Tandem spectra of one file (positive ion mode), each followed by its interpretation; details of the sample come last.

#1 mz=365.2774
55.0539 (2), 57.0697 (14, C4H9+), 58.0644 (6, C3H8N+), 71.0848 (9, C5H11+), 81.0694 (6, C6H9+), 83.0855 (4, C6H11+), 85.1010 (11, C6H13+), 95.0323 (4), 95.0844 (8), 99.1141 (3), 126.0518 (63, C4H9NNaO2+), 136.0709 (2), 150.0871 (1), 156.9838 (1), 164.9185 (2), 165.1611 (2), 166.0815 (2), 166.0935 (1), 182.8962 (4), 183.1725 (8), 183.1996 (2), 212.9045 (1), 220.8582 (2), 240.2312 (100, C15H30NO+), 262.2125 (14, C15H29NNaO+), 263.1104 (2), 307.2708 (54, C17H36N2NaO+), 314.1942 (1), 365.2755 (4, C19H38N2NaO3+ precursor)
Result: [M+Na]+ of C19H38N2O3; probably Lauramidopropyl betaine, CCCCCCCCCCCC(=O)NCCC[N+](C)(C)CC(=O)[O-] or a near isomer. tR 9.8 min.
Candidates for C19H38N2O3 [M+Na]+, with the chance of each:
  Lauramidopropyl betaine, CCCCCCCCCCCC(=O)NCCC[N+](C)(C)CC(=O)[O-] 0.85
  none of these 0.15

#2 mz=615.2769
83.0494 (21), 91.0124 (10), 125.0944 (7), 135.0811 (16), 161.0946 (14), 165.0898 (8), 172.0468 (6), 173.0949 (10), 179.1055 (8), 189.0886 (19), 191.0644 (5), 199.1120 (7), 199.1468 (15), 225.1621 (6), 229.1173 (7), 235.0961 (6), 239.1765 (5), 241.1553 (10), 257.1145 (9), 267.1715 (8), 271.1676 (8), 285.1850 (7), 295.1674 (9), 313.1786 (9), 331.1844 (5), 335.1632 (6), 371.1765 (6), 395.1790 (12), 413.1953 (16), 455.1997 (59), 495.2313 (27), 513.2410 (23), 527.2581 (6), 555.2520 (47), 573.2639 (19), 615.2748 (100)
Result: Composition C33H43O11+; not identified further. Another ion of the same compound would help confirm this. tR 9.8 min.

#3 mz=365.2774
46.9870 (3), 53.0003 (5, CH2NaO+), 57.0689 (19, C4H9+), 58.0646 (8, C3H8N+), 62.9816 (5), 71.0849 (6, C5H11+), 80.0464 (2), 81.0181 (4), 83.0845 (3), 85.0997 (5, C6H13+), 95.0852 (3), 97.1001 (4), 109.0989 (5), 123.0664 (2), 125.1038 (2), 126.0529 (59, C4H9NNaO2+), 128.9514 (3), 136.0721 (3), 142.9686 (3), 144.9469 (2), 150.0876 (2), 156.1367 (3), 156.9808 (3), 168.9152 (2), 172.9791 (2), 183.1730 (9, C12H23O+), 192.9045 (2), 193.1472 (2), 206.1499 (1), 216.9051 (2), 234.1894 (3), 240.2325 (100, C15H30NO+), 240.8254 (2), 262.2135 (17, C15H29NNaO+), 307.2720 (48), 365.2817 (2, C19H38N2NaO3+ precursor)
Result: [M+Na]+ of C19H38N2O3; probably Lauramidopropyl betaine, CCCCCCCCCCCC(=O)NCCC[N+](C)(C)CC(=O)[O-] or a near isomer. tR 9.8 min.
Candidates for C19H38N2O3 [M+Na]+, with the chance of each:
  Lauramidopropyl betaine, CCCCCCCCCCCC(=O)NCCC[N+](C)(C)CC(=O)[O-] 0.74
  none of these 0.26

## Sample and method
Sample origin: Euphorbia amygdaloides ssp semiperfoliata
Study design: Supercritical fluid chromatography MS/MS of an extract and fractions from the plant Euphorbia amygdaloides ssp semiperfoliata collected in Corsica. The data characterise diterpene content of the extract and its fractions.
Preparation in this study: Plant extract and fractions analysed by supercritical fluid chromatography (CO2 with ethanol) on an Agilent 6540 QTOF.
Sample metadata: method: SFC-QTOF MS/MS, Agilent 6540, CO2 with ethanol
Data set: SFC-MS/MS of extract and fractions from Euphorbia amygdaloides ssp semiperfoliata (Euphorbiaceae, plant)
Keywords: Euphorbia, Diterpene, SFC, QTOF, Supercritical fluid chromatography
